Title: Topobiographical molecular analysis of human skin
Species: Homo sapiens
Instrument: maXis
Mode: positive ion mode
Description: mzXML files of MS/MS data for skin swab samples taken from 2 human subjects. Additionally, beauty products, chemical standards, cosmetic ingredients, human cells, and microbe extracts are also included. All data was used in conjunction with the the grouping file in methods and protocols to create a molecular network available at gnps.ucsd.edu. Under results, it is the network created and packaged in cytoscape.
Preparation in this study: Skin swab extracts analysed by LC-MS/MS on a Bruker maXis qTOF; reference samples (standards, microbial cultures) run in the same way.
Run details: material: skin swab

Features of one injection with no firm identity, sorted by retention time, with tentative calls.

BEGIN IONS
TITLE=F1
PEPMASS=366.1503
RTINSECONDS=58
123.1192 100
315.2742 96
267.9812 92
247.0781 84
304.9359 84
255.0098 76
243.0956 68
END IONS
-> Best ion formula, uncertain: C16H25NNaO7+. This ion alone may not settle the call.

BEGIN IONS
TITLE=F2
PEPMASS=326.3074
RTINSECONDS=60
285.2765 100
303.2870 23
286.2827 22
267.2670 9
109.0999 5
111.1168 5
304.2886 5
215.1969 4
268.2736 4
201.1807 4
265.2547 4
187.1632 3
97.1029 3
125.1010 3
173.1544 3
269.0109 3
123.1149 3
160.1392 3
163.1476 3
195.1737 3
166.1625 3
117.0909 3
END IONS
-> Best ion formula, uncertain: C20H40NO2+. Confidence 0.69.

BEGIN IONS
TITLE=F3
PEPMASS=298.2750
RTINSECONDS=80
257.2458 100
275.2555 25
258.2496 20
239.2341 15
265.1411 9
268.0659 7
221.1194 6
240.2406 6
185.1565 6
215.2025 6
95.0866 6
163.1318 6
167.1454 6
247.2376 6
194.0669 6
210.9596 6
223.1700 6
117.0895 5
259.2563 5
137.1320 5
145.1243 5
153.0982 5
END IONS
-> Best ion formula, uncertain: C18H36NO2+. This scan alone may not settle the call. Confidence 0.77.

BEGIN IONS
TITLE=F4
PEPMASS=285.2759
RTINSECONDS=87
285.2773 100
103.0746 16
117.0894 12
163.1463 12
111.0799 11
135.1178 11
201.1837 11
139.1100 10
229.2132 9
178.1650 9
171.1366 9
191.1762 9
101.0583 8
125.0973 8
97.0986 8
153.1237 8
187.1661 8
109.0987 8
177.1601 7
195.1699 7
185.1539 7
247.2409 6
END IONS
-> Mass differences fit C4H8 to 229.2132. Best ion formula, uncertain: C18H37O2+.

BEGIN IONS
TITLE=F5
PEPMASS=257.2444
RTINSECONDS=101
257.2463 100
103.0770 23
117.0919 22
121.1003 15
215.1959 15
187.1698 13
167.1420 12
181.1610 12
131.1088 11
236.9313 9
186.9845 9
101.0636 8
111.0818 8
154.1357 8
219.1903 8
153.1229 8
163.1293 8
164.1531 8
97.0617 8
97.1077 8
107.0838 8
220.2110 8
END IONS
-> Mass differences fit C3H6 to 215.1959. Best ion formula, uncertain: C16H33O2+.

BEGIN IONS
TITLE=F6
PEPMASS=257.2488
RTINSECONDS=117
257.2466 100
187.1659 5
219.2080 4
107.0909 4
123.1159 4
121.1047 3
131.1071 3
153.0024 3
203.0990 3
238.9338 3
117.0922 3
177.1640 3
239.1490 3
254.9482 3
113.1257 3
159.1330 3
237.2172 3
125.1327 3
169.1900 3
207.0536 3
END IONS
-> Best ion formula, uncertain: C16H33O2+. This scan alone may not settle the call.

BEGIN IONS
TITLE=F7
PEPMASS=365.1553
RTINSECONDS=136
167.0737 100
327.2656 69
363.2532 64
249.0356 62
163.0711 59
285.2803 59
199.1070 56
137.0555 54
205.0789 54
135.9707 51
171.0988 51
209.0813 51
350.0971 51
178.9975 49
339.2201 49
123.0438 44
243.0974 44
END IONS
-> Best ion formula, uncertain: C14H30KO8+. This ion alone may not settle the call.

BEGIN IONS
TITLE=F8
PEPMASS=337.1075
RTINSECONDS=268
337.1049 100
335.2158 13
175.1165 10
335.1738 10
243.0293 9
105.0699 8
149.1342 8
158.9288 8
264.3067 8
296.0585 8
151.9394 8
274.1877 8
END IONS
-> Best ion formula, uncertain: C18H18NaO5+. This ion alone may not settle the call.

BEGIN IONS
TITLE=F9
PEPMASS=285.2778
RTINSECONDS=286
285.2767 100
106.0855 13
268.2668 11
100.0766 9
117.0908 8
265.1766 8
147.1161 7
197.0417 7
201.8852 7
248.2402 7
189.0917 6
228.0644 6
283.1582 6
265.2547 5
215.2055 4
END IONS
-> Best ion formula, uncertain: C18H37O2+. This scan alone may not settle the call.

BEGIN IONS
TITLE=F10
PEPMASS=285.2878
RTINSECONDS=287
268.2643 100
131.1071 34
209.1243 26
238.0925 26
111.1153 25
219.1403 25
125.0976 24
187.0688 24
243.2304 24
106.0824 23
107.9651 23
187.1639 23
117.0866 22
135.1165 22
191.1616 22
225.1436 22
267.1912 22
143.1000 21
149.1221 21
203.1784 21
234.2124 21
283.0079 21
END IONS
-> Best ion formula, uncertain: C17H37N2O+. This scan alone may not settle the call. Much of the strong signal is not assigned to this ion.

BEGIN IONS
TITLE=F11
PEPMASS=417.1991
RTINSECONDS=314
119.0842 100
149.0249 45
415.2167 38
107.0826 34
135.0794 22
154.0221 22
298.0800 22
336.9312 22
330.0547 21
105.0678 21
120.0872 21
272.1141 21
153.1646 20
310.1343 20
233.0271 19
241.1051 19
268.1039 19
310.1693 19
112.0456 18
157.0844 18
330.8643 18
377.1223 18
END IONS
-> Best ion formula, uncertain: C25H30NaO4+. This ion alone may not settle the call.

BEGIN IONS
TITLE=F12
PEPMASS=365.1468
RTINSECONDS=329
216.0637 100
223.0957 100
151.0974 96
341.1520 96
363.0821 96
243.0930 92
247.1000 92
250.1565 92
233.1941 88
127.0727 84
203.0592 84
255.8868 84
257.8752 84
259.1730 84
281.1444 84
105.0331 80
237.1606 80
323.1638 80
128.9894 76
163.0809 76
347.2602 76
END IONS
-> Best ion formula, uncertain: C19H22N2NaO4+. This ion alone may not settle the call. Confidence 0.80.

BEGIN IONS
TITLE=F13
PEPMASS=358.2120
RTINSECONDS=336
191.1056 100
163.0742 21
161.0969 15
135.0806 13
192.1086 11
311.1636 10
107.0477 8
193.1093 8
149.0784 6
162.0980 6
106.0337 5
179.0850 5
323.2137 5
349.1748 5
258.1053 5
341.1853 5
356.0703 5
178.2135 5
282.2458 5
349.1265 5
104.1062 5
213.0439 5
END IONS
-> Best ion formula, uncertain: C20H28N3O3+. Confidence 0.62.

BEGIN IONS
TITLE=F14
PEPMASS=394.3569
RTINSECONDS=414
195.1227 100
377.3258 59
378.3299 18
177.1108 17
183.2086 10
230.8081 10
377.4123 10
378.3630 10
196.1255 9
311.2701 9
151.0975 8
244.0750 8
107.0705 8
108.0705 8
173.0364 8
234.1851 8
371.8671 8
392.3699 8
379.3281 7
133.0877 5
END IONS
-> Mass differences fit NH3 to 377.3258. C21H48NO5+; most likely C21H44O5 as [M+NH4]+. No structure assigned. Confidence 0.76.
Chance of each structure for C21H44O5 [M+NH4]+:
2-[2-[2-(2-tridecoxyethoxy)ethoxy]ethoxy]ethanol, CCCCCCCCCCCCCOCCOCCOCCOCCO: 0.10
something else: 0.90

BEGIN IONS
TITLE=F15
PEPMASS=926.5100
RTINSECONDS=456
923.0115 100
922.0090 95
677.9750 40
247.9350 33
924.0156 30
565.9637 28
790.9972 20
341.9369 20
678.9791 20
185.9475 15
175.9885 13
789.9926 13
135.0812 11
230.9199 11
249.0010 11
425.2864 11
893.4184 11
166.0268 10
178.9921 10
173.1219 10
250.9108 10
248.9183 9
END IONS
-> Best ion formula, uncertain: C47H76NO17+. This scan alone may not settle the call. Much of the strong signal is not assigned to this ion.

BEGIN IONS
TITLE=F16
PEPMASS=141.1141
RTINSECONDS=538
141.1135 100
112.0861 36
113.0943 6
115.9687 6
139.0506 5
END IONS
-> C6H13N4+; most likely C6H12N4 as [M+H]+. No structure assigned. Confidence 0.89.
Chance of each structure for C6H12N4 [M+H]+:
Methenamine, C1N2CN3CN1CN(C2)C3: 0.49
1,3,5-triazatricyclo[3.3.1.03,7]nonan-7-amine, NC12CN3CN(CN1C3)C2: 0.06
something else: 0.45

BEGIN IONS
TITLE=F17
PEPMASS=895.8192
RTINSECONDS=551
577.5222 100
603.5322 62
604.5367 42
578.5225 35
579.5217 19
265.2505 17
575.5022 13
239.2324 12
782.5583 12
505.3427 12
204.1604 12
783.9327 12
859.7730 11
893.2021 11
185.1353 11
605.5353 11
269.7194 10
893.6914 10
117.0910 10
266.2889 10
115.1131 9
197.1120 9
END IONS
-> Best ion formula, uncertain: C59H107O5+. This scan alone may not settle the call. Confidence 0.72.

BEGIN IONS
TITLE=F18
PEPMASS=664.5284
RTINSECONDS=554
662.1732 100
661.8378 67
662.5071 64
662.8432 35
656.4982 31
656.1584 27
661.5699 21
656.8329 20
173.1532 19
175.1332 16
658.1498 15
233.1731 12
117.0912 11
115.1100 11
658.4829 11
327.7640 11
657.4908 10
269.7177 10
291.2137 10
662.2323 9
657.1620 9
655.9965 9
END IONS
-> Best ion formula, uncertain: C36H74NO9+. This scan alone may not settle the call.

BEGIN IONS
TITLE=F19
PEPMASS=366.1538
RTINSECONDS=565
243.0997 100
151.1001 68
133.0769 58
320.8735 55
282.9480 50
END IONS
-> Best ion formula, uncertain: C16H25NNaO7+. This ion alone may not settle the call. Confidence 0.62.

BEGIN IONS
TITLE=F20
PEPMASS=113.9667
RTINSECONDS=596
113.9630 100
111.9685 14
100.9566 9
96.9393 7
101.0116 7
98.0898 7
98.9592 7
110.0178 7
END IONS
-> Likely inorganic or metal-containing ion. Confidence 0.80.

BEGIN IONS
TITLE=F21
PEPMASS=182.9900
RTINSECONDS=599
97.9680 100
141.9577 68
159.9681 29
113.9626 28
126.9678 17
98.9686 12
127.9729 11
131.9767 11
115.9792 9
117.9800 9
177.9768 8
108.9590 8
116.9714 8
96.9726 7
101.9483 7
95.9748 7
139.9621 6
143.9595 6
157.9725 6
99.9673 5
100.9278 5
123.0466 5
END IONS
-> Likely inorganic or metal-containing ion. Confidence 0.80.
